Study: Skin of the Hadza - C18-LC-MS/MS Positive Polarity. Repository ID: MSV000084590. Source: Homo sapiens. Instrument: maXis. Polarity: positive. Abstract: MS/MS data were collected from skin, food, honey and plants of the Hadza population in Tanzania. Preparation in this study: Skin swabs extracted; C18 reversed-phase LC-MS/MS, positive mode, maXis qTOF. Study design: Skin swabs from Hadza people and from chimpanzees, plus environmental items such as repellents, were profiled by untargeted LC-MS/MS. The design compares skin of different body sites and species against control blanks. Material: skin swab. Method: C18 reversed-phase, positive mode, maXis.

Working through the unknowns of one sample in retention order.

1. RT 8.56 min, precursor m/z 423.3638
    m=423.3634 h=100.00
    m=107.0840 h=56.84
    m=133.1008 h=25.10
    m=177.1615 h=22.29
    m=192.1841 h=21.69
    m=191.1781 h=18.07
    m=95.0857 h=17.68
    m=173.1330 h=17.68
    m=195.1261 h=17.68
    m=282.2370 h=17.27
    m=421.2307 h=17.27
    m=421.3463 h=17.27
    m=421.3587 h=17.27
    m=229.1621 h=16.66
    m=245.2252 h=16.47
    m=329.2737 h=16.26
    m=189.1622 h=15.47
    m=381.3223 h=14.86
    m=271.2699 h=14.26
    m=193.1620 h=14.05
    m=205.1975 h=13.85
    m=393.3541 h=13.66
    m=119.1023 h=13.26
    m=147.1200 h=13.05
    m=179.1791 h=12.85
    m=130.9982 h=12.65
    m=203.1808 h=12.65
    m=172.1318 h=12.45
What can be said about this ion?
Tentative composition C30H47O+. The call may need more than this one scan.

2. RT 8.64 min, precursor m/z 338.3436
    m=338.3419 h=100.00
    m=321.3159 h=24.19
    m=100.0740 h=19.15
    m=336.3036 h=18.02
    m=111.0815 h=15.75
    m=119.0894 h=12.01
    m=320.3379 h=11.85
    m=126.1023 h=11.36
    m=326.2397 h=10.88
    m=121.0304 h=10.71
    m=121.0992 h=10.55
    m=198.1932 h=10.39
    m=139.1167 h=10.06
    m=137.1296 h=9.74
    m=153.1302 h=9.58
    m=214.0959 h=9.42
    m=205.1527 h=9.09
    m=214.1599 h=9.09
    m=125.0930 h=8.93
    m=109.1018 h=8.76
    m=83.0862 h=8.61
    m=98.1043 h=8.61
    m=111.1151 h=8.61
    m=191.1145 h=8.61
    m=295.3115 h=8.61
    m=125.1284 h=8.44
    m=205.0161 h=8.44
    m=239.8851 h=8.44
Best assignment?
Tentative composition C22H44NO+.

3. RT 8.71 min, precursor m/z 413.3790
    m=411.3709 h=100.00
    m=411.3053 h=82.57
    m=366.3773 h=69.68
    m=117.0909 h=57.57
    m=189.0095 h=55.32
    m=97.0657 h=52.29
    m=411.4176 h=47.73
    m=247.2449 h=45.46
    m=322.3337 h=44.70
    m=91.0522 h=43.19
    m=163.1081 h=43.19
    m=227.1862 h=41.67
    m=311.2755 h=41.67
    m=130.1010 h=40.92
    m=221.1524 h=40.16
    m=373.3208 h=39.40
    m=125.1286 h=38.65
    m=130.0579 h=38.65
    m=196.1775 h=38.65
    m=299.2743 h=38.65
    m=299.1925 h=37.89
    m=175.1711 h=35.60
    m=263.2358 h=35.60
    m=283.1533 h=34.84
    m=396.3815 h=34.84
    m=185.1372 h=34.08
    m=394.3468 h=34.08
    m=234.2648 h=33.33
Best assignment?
Tentative composition C29H49O+. Much of the strong signal is not assigned to this ion.

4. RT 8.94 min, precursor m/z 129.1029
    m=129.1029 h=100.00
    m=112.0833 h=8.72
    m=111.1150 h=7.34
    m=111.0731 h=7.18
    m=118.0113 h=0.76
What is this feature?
Ion C6H13N2O+, likely [M+H]+ of C6H12N2O; structure open.

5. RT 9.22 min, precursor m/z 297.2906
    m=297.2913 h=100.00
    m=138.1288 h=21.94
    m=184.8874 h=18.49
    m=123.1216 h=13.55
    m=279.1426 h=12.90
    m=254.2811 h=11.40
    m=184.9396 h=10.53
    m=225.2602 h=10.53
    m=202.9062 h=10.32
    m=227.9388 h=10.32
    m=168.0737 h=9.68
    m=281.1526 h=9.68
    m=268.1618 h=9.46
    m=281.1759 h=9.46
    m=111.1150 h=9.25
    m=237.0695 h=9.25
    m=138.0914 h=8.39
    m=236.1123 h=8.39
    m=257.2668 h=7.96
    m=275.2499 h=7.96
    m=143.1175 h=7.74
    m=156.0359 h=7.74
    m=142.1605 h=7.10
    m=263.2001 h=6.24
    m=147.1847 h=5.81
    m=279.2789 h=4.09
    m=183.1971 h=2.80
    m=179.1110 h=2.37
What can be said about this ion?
Tentative composition C18H37N2O+.

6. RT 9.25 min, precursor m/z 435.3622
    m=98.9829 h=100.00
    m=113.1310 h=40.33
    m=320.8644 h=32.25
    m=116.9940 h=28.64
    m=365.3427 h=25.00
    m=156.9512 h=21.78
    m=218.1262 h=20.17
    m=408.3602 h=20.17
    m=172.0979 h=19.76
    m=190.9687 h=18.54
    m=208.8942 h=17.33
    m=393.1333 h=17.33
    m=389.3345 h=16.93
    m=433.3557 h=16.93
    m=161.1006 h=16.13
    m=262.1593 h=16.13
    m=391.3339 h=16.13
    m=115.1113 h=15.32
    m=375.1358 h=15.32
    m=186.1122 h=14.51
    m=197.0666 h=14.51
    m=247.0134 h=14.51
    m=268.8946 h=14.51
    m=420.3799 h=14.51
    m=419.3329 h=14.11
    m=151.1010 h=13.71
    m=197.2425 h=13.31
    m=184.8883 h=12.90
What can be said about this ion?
Tentative composition C24H52O4P+. Much of the strong signal is not assigned to this ion.

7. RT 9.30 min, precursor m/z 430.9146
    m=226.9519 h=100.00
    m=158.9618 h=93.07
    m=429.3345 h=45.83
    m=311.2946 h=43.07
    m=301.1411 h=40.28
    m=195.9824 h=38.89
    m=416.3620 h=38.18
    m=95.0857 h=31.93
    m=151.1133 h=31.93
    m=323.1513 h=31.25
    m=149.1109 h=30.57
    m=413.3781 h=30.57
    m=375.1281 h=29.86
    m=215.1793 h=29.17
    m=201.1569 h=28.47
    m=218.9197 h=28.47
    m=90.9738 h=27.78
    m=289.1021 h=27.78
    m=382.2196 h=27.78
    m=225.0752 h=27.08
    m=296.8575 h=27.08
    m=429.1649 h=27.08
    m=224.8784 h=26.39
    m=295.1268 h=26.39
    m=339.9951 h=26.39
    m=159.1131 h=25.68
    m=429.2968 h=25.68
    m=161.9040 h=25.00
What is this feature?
By mass alone: 151.1133 C10H15O+, 95.0857 C7H11+. No confident formula. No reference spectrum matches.

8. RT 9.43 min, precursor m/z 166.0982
    m=166.0976 h=100.00 = C8H12N3O+ (precursor)
    m=124.0870 h=57.13 = C6H10N3+ (loss of C2H2O)
    m=125.0691 h=11.11
    m=125.0888 h=7.09
    m=161.8888 h=6.35
    m=148.0861 h=5.93 = C8H10N3+ (loss of H2O)
    m=82.0255 h=5.50
    m=107.0616 h=5.50 = C6H7N2+ (loss of C2H5NO)
    m=122.0605 h=5.50 = C7H8NO+ (loss of CH4N2)
    m=84.0383 h=4.44
    m=162.0786 h=4.34
    m=123.0841 h=4.02
Annotation?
Ion C8H12N3O+, likely [M+H]+ of C8H11N3O; structure open. This scan alone may not settle the call. (p = 0.79).
Ranked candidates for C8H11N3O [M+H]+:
- N-(2,5-dimethylpyrimidin-4-yl)acetamide, CC(=O)Nc1nc(C)ncc1C (in silico), p=0.07
- CC(=O)Nc1cnc(C)nc1C (in silico), p=0.03
- CC(=O)Nc1nc(C)cnc1C (in silico), p=0.03
- other, p=0.87

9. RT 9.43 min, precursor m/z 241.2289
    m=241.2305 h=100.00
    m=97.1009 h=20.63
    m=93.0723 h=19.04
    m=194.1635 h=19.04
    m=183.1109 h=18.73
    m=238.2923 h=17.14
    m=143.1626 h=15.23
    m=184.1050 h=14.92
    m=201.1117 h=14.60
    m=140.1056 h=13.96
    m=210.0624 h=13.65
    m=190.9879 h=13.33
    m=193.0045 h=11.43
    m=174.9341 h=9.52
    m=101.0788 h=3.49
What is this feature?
Tentative composition C14H29N2O+. This scan alone may not settle the call.

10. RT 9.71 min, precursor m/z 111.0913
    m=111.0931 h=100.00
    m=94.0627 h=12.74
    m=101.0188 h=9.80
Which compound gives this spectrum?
Tentative composition C6H11N2+. This scan alone may not settle the call.

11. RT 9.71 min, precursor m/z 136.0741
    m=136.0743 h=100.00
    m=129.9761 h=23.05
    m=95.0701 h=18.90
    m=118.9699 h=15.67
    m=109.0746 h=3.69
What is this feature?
Tentative composition C6H11NNaO+. This ion alone may not settle the call.

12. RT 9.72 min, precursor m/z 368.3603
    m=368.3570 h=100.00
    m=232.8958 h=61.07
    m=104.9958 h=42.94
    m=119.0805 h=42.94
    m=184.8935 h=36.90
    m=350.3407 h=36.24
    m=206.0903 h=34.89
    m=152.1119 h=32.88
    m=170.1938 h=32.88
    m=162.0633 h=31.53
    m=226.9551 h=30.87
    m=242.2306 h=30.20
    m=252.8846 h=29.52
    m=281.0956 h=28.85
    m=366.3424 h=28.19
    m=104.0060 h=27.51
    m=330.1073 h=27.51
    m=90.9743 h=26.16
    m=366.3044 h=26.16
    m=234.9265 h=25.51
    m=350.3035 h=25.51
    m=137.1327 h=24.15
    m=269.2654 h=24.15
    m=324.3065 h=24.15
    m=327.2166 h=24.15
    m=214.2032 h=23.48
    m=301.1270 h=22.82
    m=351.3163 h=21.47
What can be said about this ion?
By mass alone: 137.1327 C10H17+, 119.0805 C4H11N2O2+. No confident formula. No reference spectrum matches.

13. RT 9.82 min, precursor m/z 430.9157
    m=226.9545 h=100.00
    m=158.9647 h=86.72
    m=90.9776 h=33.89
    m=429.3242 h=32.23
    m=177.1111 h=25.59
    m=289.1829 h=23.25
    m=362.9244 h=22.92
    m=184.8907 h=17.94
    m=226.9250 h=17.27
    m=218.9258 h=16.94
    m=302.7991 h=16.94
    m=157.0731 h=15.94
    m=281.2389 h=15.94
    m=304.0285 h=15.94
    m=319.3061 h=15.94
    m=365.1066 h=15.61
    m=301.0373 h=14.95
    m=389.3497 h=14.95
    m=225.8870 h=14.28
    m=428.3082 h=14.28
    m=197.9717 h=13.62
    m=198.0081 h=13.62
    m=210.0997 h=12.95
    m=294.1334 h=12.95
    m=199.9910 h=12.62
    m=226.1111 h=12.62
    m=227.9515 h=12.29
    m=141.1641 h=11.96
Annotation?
Likely inorganic or metal-containing ion. This scan alone may not settle the call. (p = 0.74)

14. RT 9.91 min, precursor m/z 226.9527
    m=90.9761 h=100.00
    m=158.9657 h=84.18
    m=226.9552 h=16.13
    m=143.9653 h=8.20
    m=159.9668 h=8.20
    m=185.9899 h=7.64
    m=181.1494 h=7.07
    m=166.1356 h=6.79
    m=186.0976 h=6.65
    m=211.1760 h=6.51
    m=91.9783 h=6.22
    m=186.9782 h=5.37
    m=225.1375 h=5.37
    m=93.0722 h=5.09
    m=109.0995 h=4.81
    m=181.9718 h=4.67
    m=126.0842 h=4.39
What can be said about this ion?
Probably not a sample metabolite as such: salt cluster ion, C3HO4F3Na3+. (p = 0.97)

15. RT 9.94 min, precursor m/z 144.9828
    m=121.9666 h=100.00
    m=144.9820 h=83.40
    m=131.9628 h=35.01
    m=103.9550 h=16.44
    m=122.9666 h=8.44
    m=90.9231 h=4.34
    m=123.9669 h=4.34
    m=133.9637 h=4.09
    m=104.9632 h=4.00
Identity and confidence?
Likely inorganic or metal-containing ion. This scan alone may not settle the call. (p = 0.74)
